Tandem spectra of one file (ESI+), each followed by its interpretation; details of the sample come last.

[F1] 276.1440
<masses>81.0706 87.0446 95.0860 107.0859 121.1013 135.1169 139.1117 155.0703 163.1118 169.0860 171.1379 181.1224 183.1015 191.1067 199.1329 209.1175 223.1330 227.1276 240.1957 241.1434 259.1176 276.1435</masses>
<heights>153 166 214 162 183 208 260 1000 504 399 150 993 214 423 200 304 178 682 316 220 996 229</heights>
<assignment>"C6H9+" "C4H7O2+" "C7H11+" "C8H11+" "" "C10H15+" "C9H15O+" "C8H11O3+" "C11H15O+" "C9H13O3+" "C10H19O2+" "C11H17O2+" "C10H15O3+" "" "C11H19O3+" "" "" "" "" "" "C12H19O6+" "C12H22NO6+ precursor"</assignment>
Tentative composition C12H22NO6+. This spectrum alone may not be enough to confirm it. Retention 415 s.

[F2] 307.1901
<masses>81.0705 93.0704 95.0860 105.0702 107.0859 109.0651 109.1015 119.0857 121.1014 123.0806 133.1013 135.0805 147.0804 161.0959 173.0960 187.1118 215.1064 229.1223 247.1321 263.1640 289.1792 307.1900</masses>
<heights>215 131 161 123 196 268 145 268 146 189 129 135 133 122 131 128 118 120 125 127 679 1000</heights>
<assignment>"C6H9+" "C7H9+" "C7H11+" "C8H9+" "C8H11+" "C7H9O+" "C8H13+" "C9H11+" "" "" "" "C9H11O+" "C10H11O+" "C11H13O+" "C12H13O+" "C13H15O+" "" "C15H17O2+" "" "C16H23O3+" "" "C18H27O4+ precursor"</assignment>
Composition C18H27O4+; not identified further. Retention 479 s.

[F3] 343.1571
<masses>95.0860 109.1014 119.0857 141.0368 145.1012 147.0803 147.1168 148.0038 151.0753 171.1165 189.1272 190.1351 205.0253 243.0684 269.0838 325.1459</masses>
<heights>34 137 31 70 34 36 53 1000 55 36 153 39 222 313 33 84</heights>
Low-mass fragments fit 147.1168 C11H15+, 109.1014 C8H13+. Retention 351 s.

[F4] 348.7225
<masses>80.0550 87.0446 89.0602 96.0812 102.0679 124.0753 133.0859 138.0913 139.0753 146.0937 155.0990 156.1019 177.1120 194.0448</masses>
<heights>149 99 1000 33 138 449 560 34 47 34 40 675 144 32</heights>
Low-mass fragments fit 89.0602 C4H9O2+, 87.0446 C4H7O2+. Retention 286 s.

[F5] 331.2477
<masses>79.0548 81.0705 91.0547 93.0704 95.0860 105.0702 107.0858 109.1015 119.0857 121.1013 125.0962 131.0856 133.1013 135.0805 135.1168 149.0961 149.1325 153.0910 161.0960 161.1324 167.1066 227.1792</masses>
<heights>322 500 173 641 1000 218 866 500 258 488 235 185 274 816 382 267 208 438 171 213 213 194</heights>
Formula candidates: C18H35O5+ (95% of fragment height). Top candidate: [M+H]+ of C18H34O5. If C18H35O5+: fragments: 227.1792 C17H23+, 167.1066 C10H15O2+, 161.1324 C12H17+, 161.0960 C11H13O+, 153.0910 C9H13O2+, 149.1325 C11H17+, 149.0961 C10H13O+, 135.1168 C10H15+, 135.0805 C9H11O+, 131.0856 C10H11+, 125.0962 C8H13O+, 119.0857 C9H11+, 109.1015 C8H13+, 107.0858 C8H11+, 105.0702 C8H9+, 95.0860 C7H11+, 93.0704 C7H9+, 91.0547 C7H7+, 81.0705 C6H9+, 79.0548 C6H7+. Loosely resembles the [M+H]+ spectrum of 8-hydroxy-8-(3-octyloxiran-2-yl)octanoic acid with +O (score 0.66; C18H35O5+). Retention 479 s.

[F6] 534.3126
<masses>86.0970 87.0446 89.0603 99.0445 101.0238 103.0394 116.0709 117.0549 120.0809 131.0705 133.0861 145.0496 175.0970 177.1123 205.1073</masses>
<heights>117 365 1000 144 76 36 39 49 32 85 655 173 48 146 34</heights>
<assignment>"C5H12N+" "C4H7O2+" "C4H9O2+" "C5H7O2+" "C4H5O3+" "" "" "C5H9O3+" "" "C6H11O3+" "" "C6H9O4+" "C8H15O4+" "C8H17O4+" ""</assignment>
Tentative composition C23H44N5O9+. Another ion of the same compound would help confirm this. Retention 300 s.

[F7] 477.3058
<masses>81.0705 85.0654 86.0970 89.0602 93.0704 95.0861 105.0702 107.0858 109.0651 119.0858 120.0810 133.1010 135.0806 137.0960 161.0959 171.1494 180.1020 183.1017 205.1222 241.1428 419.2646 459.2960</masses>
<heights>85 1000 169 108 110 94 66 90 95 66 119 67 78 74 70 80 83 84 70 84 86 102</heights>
<assignment>"C6H9+" "C5H9O+" "C5H12N+" "" "C7H9+" "C7H11+" "C8H9+" "C8H11+" "C7H9O+" "C9H11+" "C8H10N+" "" "C9H11O+" "C9H13O+" "C11H13O+" "C9H19N2O+" "C10H14NO2+" "C10H15O3+" "C13H17O2+" "" "C22H35N4O4+" "C25H39N4O4+"</assignment>
Likely formula C25H40N4O5 ([M+H]+, ion C25H41N4O5+). This scan alone may not settle the call. Retention 365 s.

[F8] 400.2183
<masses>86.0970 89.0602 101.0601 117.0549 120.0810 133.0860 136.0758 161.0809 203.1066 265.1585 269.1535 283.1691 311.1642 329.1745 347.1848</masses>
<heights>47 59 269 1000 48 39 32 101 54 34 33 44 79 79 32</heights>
<assignment>"" "C4H9O2+" "C5H9O2+" "C5H9O3+" "" "" "" "C7H13O4+" "C13H15O2+" "" "" "" "" "" ""</assignment>
Tentative composition C16H34NO10+. This scan alone may not settle the call. Retention 302 s.

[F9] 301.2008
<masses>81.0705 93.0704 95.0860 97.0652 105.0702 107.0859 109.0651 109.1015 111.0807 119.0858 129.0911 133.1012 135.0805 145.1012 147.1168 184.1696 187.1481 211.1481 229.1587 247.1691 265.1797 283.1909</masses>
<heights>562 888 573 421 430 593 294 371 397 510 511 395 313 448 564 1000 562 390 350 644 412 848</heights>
<assignment>"C6H9+" "C7H9+" "C7H11+" "C6H9O+" "C8H9+" "C8H11+" "C7H9O+" "C8H13+" "C7H11O+" "C9H11+" "C7H13O2+" "" "C9H11O+" "C11H13+" "C11H15+" "" "C14H19+" "C16H19+" "C16H21O+" "C16H23O2+" "C16H25O3+" "C16H27O4+"</assignment>
Tentative composition C16H29O5+. Retention 363 s.

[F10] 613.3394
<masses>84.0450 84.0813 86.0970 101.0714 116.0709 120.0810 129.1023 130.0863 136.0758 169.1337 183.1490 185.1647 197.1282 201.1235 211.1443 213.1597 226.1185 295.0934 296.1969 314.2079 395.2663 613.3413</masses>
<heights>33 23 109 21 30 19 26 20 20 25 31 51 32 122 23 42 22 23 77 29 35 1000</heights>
Low-mass fragments fit 169.1337 C9H17N2O+, 136.0758 C8H10NO+, 130.0863 C6H12NO2+, 129.1023 C6H13N2O+, 120.0810 C8H10N+, 116.0709 C5H10NO2+, 101.0714 C4H9N2O+, 86.0970 C5H12N+, 84.0813 C5H10N+, 84.0450 C4H6NO+. Retention 285 s.

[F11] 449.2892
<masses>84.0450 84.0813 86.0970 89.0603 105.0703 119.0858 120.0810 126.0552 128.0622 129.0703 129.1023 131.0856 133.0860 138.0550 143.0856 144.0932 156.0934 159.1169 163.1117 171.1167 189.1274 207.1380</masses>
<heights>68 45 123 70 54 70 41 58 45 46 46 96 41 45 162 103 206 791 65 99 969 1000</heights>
Low-mass fragments fit 171.1167 C13H15+, 163.1117 C11H15O+, 159.1169 C12H15+, 143.0856 C11H11+, 131.0856 C10H11+, 126.0552 C6H8NO2+, 119.0858 C9H11+, 105.0703 C8H9+, 89.0603 C4H9O2+, 86.0970 C5H12N+, 84.0450 C4H6NO+. Retention 261 s.

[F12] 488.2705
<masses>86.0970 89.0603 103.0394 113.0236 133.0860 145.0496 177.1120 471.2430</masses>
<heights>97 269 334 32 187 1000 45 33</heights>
Low-mass fragments fit 145.0496 C6H9O4+, 103.0394 C4H7O3+, 89.0603 C4H9O2+, 86.0970 C5H12N+. Retention 294 s.

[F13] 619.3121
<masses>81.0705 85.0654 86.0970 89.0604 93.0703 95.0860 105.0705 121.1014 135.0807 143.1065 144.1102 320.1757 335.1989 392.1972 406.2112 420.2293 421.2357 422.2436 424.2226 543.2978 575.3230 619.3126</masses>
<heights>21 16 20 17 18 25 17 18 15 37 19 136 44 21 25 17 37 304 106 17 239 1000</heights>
Precursor loses CO2 to 575.3230. Low-mass fragments fit 143.1065 C8H15O2+, 135.0807 C9H11O+, 95.0860 C7H11+, 93.0703 C7H9+, 86.0970 C5H12N+, 85.0654 C5H9O+. Formula candidates: C34H43N4O7+ (87% of fragment height). Retention 473 s.

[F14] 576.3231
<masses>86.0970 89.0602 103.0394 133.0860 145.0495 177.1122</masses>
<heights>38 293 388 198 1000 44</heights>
Low-mass fragments fit 145.0495 C6H9O4+, 103.0394 C4H7O3+, 89.0602 C4H9O2+. Retention 313 s.

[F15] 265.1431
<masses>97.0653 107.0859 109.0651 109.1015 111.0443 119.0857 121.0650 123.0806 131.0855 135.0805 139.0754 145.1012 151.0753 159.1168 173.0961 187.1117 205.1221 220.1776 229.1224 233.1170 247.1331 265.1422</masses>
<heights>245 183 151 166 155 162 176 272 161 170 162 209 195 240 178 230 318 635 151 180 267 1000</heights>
Precursor loses H2O to 247.1331, CH4O to 233.1170, C2H4O2 to 205.1221, C6H10O4 to 119.0857. Low-mass fragments fit 159.1168 C12H15+, 145.1012 C11H13+, 135.0805 C9H11O+, 131.0855 C10H11+, 121.0650 C8H9O+, 119.0857 C9H11+, 111.0443 C6H7O2+, 109.1015 C8H13+, 109.0651 C7H9O+, 107.0859 C8H11+, 97.0653 C6H9O+. Retention 437 s.

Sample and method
Source given for the study: environmental samples
Mass spectrometer: Q Exactive
Run details: material: seawater dissolved organic matter; extract: PPL solid-phase extraction
Data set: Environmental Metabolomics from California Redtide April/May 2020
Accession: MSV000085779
